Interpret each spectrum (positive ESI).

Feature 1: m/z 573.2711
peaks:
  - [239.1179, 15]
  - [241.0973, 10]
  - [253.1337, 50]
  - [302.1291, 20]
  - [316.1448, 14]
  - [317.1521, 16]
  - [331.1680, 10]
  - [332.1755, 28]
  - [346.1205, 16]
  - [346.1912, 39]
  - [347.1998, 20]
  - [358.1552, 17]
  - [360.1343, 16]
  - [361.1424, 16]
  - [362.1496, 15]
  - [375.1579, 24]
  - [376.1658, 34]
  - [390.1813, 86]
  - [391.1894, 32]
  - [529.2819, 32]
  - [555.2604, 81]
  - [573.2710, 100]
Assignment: Losses from the precursor: CO2 to 529.2819. Energy setting: 27.5.

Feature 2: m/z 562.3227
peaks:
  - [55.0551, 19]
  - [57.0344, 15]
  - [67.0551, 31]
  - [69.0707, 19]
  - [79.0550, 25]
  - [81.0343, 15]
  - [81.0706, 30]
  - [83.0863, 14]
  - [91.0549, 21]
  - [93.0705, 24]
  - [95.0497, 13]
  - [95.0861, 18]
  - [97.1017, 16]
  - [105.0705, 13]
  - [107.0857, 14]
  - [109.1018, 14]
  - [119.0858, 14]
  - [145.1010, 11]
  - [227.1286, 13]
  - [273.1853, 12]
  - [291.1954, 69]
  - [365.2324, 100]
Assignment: Likely formula C27H44O11 ([M+NH4]+, ion C27H48NO11+). Energy setting: 27.5.
Peak assignments: 55.0551: C4H7+; 57.0344: C3H5O+; 67.0551: C5H7+; 69.0707: C5H9+; 79.0550: C6H7+; 81.0343: C5H5O+; 81.0706: C6H9+; 83.0863: C6H11+; 91.0549: C7H7+; 93.0705: C7H9+; 95.0497: C6H7O+; 95.0861: C7H11+; 97.1017: C7H13+; 105.0705: C8H9+; 107.0857: C8H11+; 109.1018: C8H13+; 119.0858: C9H11+; 145.1010: C11H13+; 227.1286: C12H19O4+; 273.1853: C18H25O2+; 365.2324: C21H33O5+

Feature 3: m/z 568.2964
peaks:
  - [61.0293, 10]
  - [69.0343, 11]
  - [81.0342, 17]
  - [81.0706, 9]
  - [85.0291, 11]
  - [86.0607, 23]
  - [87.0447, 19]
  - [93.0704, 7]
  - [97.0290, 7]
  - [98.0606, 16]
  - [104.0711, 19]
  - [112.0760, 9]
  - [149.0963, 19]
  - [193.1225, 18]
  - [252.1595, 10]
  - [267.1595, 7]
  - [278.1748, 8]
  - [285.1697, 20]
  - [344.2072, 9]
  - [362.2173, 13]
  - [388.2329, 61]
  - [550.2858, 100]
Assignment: Ion formula C25H46NO13+; adduct and structure open. Energy setting: 27.5.
Peak assignments: 61.0293: C2H5O2+; 69.0343: C4H5O+; 81.0342: C5H5O+; 81.0706: C6H9+; 85.0291: C4H5O2+; 86.0607: C4H8NO+; 87.0447: C4H7O2+; 93.0704: C7H9+; 97.0290: C5H5O2+; 98.0606: C5H8NO+; 104.0711: C4H10NO2+; 112.0760: C6H10NO+; 149.0963: C10H13O+; 193.1225: C12H17O2+; 252.1595: C14H22NO3+; 267.1595: C15H23O4+; 285.1697: C15H25O5+; 344.2072: C17H30NO6+

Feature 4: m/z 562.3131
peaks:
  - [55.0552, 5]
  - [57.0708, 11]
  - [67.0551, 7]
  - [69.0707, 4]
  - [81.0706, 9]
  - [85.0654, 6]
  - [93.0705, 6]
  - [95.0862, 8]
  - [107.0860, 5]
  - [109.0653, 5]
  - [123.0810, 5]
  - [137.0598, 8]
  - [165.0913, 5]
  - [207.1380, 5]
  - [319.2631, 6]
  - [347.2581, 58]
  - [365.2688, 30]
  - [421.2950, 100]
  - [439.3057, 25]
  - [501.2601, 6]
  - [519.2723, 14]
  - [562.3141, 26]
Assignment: Losses from the precursor: C2H8NO4P to 421.2950. Small ions: 107.0860 C8H11+, 95.0862 C7H11+, 93.0705 C7H9+, 85.0654 C5H9O+, 81.0706 C6H9+. Energy setting: 27.5.

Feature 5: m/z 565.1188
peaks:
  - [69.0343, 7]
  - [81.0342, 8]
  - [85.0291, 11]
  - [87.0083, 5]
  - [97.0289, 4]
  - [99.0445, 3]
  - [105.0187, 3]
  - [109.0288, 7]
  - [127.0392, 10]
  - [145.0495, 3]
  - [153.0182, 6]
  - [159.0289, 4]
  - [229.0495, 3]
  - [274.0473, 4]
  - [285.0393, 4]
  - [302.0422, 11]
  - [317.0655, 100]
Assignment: Ion formula C25H25O15+; adduct and structure open. Energy setting: 27.5.

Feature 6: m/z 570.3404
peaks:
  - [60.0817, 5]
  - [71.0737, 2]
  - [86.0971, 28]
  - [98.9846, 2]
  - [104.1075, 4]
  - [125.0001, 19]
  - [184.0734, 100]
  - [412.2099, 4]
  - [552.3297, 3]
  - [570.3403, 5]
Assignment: Tentative formulas, best first: C31H49NNaO7+ (score 0.74, explains 85%). If right, neutral C31H49NO7, [M+Na]+. Assuming C31H49NNaO7+: fragment formulas: 184.0734 C10H11NNaO+, 86.0971 C5H12N+, 60.0817 C3H10N+. Energy setting: 27.5.

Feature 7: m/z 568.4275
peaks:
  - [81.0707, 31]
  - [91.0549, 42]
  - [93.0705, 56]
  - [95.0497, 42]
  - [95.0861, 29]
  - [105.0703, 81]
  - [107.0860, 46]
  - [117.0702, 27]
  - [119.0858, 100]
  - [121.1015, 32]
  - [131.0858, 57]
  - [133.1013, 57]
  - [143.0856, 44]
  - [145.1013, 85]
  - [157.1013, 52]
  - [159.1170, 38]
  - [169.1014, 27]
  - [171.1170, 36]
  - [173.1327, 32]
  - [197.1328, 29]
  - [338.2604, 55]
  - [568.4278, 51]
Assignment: Small ions: 173.1327 C13H17+, 171.1170 C13H15+, 169.1014 C13H13+, 159.1170 C12H15+, 157.1013 C12H13+, 145.1013 C11H13+, 143.0856 C11H11+, 133.1013 C10H13+, 131.0858 C10H11+, 121.1015 C9H13+, 119.0858 C9H11+, 117.0702 C9H9+, 107.0860 C8H11+, 105.0703 C8H9+, 95.0861 C7H11+, 95.0497 C6H7O+, 93.0705 C7H9+, 91.0549 C7H7+, 81.0707 C6H9+. Often a marker: 91.0549 (benzyl or tropylium); isomers are possible. Energy setting: 27.5.

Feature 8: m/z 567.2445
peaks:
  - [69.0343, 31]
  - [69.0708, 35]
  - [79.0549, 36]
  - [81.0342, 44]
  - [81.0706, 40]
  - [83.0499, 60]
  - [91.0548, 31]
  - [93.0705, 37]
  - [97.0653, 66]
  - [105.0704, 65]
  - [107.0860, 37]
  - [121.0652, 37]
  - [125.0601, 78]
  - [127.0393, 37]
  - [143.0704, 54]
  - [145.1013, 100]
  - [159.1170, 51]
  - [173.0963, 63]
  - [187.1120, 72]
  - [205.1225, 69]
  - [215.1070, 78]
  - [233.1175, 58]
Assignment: Best ion formula, uncertain: C28H39O12+. Energy setting: 27.5.
Peak assignments: 69.0343: C4H5O+; 69.0708: C5H9+; 79.0549: C6H7+; 81.0342: C5H5O+; 81.0706: C6H9+; 83.0499: C5H7O+; 91.0548: C7H7+; 93.0705: C7H9+; 97.0653: C6H9O+; 105.0704: C8H9+; 107.0860: C8H11+; 121.0652: C8H9O+; 125.0601: C7H9O2+; 127.0393: C6H7O3+; 143.0704: C7H11O3+; 145.1013: C11H13+; 159.1170: C12H15+; 173.0963: C12H13O+; 187.1120: C13H15O+; 205.1225: C13H17O2+; 215.1070: C14H15O2+; 233.1175: C14H17O3+

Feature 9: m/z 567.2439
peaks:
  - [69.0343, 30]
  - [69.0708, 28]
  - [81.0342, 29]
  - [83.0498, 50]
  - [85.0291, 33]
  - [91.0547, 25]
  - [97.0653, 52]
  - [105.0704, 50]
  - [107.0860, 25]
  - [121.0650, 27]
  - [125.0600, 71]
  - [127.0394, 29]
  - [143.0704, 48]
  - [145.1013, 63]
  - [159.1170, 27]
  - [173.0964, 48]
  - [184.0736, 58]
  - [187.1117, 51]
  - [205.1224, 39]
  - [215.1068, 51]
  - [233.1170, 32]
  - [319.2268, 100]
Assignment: Small ions: 159.1170 C12H15+, 145.1013 C11H13+, 143.0704 C7H11O3+, 127.0394 C6H7O3+, 125.0600 C7H9O2+, 121.0650 C8H9O+, 107.0860 C8H11+, 105.0704 C8H9+, 97.0653 C6H9O+, 91.0547 C7H7+, 85.0291 C4H5O2+, 83.0498 C5H7O+, 81.0342 C5H5O+. Often a marker: 91.0547 (benzyl or tropylium); isomers are possible. Energy setting: 27.5.

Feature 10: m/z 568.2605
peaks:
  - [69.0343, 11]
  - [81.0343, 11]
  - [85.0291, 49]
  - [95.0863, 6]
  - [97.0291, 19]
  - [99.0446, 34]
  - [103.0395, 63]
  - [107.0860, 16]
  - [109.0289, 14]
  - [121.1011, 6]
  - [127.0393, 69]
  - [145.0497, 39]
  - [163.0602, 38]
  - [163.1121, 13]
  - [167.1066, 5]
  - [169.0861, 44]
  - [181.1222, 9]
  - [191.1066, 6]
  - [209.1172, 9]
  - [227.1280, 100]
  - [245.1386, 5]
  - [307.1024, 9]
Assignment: Likely formula C24H38O14 ([M+NH4]+, ion C24H42NO14+). Energy setting: 27.5.
Peak assignments: 69.0343: C4H5O+; 81.0343: C5H5O+; 85.0291: C4H5O2+; 95.0863: C7H11+; 97.0291: C5H5O2+; 99.0446: C5H7O2+; 103.0395: C4H7O3+; 107.0860: C8H11+; 109.0289: C6H5O2+; 121.1011: C9H13+; 127.0393: C6H7O3+; 145.0497: C6H9O4+; 163.0602: C6H11O5+; 163.1121: C11H15O+; 167.1066: C10H15O2+; 169.0861: C9H13O3+; 181.1222: C11H17O2+; 191.1066: C12H15O2+; 209.1172: C12H17O3+; 227.1280: C12H19O4+; 245.1386: C12H21O5+

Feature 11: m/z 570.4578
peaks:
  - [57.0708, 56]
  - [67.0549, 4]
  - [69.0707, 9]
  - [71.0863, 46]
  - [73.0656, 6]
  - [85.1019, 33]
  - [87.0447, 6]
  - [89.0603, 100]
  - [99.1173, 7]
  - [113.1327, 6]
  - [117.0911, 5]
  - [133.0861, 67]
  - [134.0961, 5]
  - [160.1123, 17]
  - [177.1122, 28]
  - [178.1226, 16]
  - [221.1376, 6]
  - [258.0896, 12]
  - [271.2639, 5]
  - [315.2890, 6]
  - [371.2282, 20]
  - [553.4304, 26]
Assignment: [M+NH4]+ of C29H60O9; a weak lead is CCCCCCCCCCCCCOCCOCCOCCOCCOCCOCCOCCOCCO or something close to it. Class: Organooxygen compounds. Energy setting: 27.5.
Structure candidates for C29H60O9 [M+NH4]+, most likely first: 0.41 CCCCCCCCCCCCCOCCOCCOCCOCCOCCOCCOCCOCCO; 0.10 CC(C)CCCCCCCCCCOCCOCCOCCOCCOCCOCCOCCOCCO; 0.49 none of these
Peak assignments: 57.0708: C4H9+; 67.0549: C5H7+; 69.0707: C5H9+; 71.0863: C5H11+; 73.0656: C4H9O+; 85.1019: C6H13+; 87.0447: C4H7O2+; 89.0603: C4H9O2+; 99.1173: C7H15+; 113.1327: C8H17+; 117.0911: C6H13O2+; 133.0861: C6H13O3+; 160.1123: C11H14N+; 177.1122: C8H17O4+; 178.1226: C11H16NO+; 271.2639: C17H35O2+; 371.2282: C16H35O9+

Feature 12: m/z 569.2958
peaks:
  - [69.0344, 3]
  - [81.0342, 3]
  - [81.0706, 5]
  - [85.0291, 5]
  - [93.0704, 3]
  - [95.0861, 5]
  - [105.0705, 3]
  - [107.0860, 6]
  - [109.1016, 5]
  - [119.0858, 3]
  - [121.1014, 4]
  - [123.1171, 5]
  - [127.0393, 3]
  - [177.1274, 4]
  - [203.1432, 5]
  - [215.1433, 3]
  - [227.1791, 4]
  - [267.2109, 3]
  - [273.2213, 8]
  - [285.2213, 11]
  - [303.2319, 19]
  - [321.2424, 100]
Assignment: Likely formula C29H44O11 ([M+H]+, ion C29H45O11+). Energy setting: 27.5.

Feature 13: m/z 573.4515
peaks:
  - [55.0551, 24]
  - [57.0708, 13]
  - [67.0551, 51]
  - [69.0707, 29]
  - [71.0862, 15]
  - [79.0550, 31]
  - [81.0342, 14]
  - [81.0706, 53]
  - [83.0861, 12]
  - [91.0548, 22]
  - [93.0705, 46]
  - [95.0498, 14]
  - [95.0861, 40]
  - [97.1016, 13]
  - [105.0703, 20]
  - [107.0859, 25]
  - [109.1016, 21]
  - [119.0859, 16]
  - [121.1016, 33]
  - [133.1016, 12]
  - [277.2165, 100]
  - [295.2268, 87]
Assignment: Best ion formula, uncertain: C34H62NaO5+. The call may need more than this one scan. Energy setting: 27.5.
Peak assignments: 55.0551: C4H7+; 57.0708: C4H9+; 67.0551: C5H7+; 69.0707: C5H9+; 71.0862: C5H11+; 79.0550: C6H7+; 81.0342: C5H5O+; 81.0706: C6H9+; 83.0861: C6H11+; 91.0548: C7H7+; 93.0705: C7H9+; 95.0498: C6H7O+; 95.0861: C7H11+; 97.1016: C7H13+; 105.0703: C8H9+; 107.0859: C8H11+; 109.1016: C8H13+; 119.0859: C9H11+; 121.1016: C9H13+; 133.1016: C10H13+; 277.2165: C18H29O2+; 295.2268: C18H31O3+

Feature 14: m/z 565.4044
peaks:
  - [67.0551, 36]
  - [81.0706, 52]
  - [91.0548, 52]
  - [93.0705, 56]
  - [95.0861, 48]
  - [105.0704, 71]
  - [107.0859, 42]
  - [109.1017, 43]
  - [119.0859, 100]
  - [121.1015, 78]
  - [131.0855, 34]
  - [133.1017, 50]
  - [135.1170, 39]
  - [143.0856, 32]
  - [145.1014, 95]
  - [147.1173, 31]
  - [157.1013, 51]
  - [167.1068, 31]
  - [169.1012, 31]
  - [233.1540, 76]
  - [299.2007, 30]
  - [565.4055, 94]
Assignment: [M+H]+ of C40H52O2; a weak lead is CC(C#CC1=C(C)CC(O)CC1(C)C)=CC=CC(C)=CC=CC=C(C)C=CC=C(C)C#CC1C(C)=CC(O)CC1(C)C or something close to it. Class: Prenol lipids. Energy setting: 27.5.
Structure candidates, most likely first: 0.05 violaxanthin, CC(C=CC=C(C)C=CC12OC1(C)CC(O)CC2(C)C)=CC=CC=C(C)C=CC=C(C)C=CC12OC1(C)CC(O)CC2(C)C as [M+H-2H2O]+; 0.05 CC(C#CC1=C(C)CC(O)CC1(C)C)=CC=CC(C)=CC=CC=C(C)C=CC=C(C)C#CC1C(C)=CC(O)CC1(C)C as [M+H]+; 0.90 none of these
Peak assignments: 67.0551: C5H7+; 81.0706: C6H9+; 91.0548: C7H7+; 93.0705: C7H9+; 95.0861: C7H11+; 105.0704: C8H9+; 107.0859: C8H11+; 109.1017: C8H13+; 119.0859: C9H11+; 121.1015: C9H13+; 131.0855: C10H11+; 133.1017: C10H13+; 135.1170: C10H15+; 143.0856: C11H11+; 145.1014: C11H13+; 147.1173: C11H15+; 157.1013: C12H13+; 167.1068: C10H15O2+; 169.1012: C13H13+; 233.1540: C15H21O2+; 299.2007: C20H27O2+; 565.4055: C40H53O2+ precursor

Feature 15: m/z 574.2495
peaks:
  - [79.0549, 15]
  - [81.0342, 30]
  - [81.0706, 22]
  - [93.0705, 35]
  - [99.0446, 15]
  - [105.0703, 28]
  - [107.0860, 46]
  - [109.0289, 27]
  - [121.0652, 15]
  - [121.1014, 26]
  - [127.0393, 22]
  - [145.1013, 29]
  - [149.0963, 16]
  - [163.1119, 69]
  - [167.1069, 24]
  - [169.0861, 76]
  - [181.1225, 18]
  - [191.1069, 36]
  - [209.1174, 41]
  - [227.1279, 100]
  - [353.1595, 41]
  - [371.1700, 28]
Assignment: Losses from the precursor: C8H13NO5 to 371.1700. Tentative formulas, best first: C26H40NO13+ (score 0.89, explains 90%). If right, neutral C26H36O13, [M+NH4]+. Assuming C26H40NO13+: peaks explained: 227.1279 C12H19O4+, 209.1174 C12H17O3+, 191.1069 C12H15O2+, 181.1225 C11H17O2+, 169.0861 C9H13O3+, 167.1069 C10H15O2+, 163.1119 C11H15O+, 149.0963 C10H13O+, 145.1013 C11H13+, 127.0393 C6H7O3+, 121.1014 C9H13+, 121.0652 C8H9O+, 109.0289 C6H5O2+, 107.0860 C8H11+, 105.0703 C8H9+, 99.0446 C5H7O2+, 93.0705 C7H9+, 81.0706 C6H9+, 81.0342 C5H5O+, 79.0549 C6H7+. Energy setting: 27.5.

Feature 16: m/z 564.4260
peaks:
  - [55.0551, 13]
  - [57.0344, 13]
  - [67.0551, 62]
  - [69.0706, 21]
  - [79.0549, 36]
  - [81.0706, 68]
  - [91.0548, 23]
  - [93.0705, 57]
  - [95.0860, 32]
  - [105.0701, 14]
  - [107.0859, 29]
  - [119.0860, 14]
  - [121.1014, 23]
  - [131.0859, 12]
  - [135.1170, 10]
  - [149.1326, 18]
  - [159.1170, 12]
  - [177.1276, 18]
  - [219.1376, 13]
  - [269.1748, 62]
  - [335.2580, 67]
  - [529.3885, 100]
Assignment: Likely formula C33H54O6 ([M+NH4]+, ion C33H58NO6+). Energy setting: 27.5.
Peak assignments: 55.0551: C4H7+; 57.0344: C3H5O+; 67.0551: C5H7+; 69.0706: C5H9+; 79.0549: C6H7+; 81.0706: C6H9+; 91.0548: C7H7+; 93.0705: C7H9+; 95.0860: C7H11+; 105.0701: C8H9+; 107.0859: C8H11+; 119.0860: C9H11+; 121.1014: C9H13+; 131.0859: C10H11+; 135.1170: C10H15+; 149.1326: C11H17+; 159.1170: C12H15+; 177.1276: C12H17O+; 269.1748: C15H25O4+

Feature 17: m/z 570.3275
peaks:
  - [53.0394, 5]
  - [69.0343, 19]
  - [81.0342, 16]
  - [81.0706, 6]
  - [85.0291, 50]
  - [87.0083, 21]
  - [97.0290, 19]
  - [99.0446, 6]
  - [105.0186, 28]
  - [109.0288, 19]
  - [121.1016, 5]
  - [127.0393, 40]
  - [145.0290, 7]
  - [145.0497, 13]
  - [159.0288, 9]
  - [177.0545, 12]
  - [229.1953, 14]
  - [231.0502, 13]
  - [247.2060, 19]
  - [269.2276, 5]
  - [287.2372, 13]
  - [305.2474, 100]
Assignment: Likely formula C29H44O10 ([M+NH4]+, ion C29H48NO10+). Class: Prenol lipids. Energy setting: 27.5.
Peak assignments: 53.0394: C4H5+; 69.0343: C4H5O+; 81.0342: C5H5O+; 81.0706: C6H9+; 85.0291: C4H5O2+; 87.0083: C3H3O3+; 97.0290: C5H5O2+; 99.0446: C5H7O2+; 105.0186: C3H5O4+; 109.0288: C6H5O2+; 121.1016: C9H13+; 127.0393: C6H7O3+; 145.0290: C9H5O2+; 145.0497: C6H9O4+; 159.0288: C6H7O5+; 177.0545: C10H9O3+; 229.1953: C17H25+; 231.0502: C9H11O7+; 247.2060: C17H27O+; 269.2276: C20H29+; 287.2372: C20H31O+

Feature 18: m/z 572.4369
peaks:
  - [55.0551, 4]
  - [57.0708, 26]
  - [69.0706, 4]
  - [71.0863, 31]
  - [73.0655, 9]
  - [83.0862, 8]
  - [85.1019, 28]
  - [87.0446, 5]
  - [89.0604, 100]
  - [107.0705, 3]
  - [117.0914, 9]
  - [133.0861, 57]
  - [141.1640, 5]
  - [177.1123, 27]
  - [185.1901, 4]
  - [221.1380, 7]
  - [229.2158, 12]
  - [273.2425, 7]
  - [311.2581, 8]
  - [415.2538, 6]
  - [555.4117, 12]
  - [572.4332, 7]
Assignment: [M+NH4]+ of C28H58O10; a weak lead is CCCCCCCCCCOCCOCCOCCOCCOCCOCCOCCOCCOCCO or something close to it. Class: Organooxygen compounds. Energy setting: 27.5.
Structure candidates for C28H58O10 [M+NH4]+, most likely first: 0.53 CCCCCCCCCCOCCOCCOCCOCCOCCOCCOCCOCCOCCO; 0.04 CC(C)CCCCCCCOCCOCCOCCOCCOCCOCCOCCOCCOCCO; 0.43 none of these
Peak assignments: 57.0708: C4H9+; 69.0706: C5H9+; 71.0863: C5H11+; 73.0655: C4H9O+; 83.0862: C6H11+; 85.1019: C6H13+; 87.0446: C4H7O2+; 89.0604: C4H9O2+; 117.0914: C6H13O2+; 133.0861: C6H13O3+; 141.1640: C10H21+; 177.1123: C8H17O4+; 185.1901: C12H25O+; 273.2425: C16H33O3+; 555.4117: C28H59O10+; 572.4332: C28H62NO10+ precursor

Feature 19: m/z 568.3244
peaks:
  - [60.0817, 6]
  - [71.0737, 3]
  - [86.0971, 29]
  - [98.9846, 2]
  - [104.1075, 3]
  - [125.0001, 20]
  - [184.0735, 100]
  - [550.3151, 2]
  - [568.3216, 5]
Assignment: Tentatively the lipid PC 18:1;O2 (C26H50NO10P, [M+H]+). Energy setting: 27.5.
Peak assignments: 60.0817: C3H10N+; 86.0971: C5H12N+; 125.0001: C2H6O4P+; 184.0735: C5H15NO4P+; 568.3216: C26H51NO10P+ precursor

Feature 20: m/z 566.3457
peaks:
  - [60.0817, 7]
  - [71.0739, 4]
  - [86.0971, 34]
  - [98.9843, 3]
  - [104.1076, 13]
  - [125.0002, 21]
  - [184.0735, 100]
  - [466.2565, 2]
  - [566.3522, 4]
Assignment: Tentatively the lipid PC 19:1;O (C27H52NO9P, [M+H]+). Energy setting: 27.5.
Peak assignments: 60.0817: C3H10N+; 86.0971: C5H12N+; 104.1076: C5H14NO+; 125.0002: C2H6O4P+; 184.0735: C5H15NO4P+; 566.3522: C27H53NO9P+ precursor

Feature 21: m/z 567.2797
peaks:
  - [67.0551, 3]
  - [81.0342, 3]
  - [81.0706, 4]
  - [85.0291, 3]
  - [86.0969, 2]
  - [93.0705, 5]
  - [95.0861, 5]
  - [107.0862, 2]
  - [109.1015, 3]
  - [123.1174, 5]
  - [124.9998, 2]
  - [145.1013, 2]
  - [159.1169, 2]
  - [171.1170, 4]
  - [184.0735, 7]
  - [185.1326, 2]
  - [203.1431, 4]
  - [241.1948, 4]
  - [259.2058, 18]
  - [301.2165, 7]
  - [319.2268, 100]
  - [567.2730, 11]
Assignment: Likely formula C29H42O11 ([M+H]+, ion C29H43O11+). Energy setting: 27.5.

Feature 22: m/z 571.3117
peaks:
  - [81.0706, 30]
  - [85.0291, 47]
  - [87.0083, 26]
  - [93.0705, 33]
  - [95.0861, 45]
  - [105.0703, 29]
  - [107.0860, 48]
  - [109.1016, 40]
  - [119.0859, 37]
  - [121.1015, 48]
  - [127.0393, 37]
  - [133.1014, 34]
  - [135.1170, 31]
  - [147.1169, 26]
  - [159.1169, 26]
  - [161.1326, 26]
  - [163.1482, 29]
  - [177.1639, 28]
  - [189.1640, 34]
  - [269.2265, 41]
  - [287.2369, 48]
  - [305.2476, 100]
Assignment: Small ions: 163.1482 C12H19+, 161.1326 C12H17+, 159.1169 C12H15+, 147.1169 C11H15+, 135.1170 C10H15+, 133.1014 C10H13+, 127.0393 C6H7O3+, 121.1015 C9H13+, 119.0859 C9H11+, 109.1016 C8H13+, 107.0860 C8H11+, 105.0703 C8H9+, 95.0861 C7H11+, 93.0705 C7H9+, 87.0083 C3H3O3+, 85.0291 C4H5O2+, 81.0706 C6H9+. Energy setting: 27.5.

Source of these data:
Study organism: Canna indica
Acquired on: Q Exactive
Study: Reference metabolome of Canna indica, several tissues, redundant spectra removed
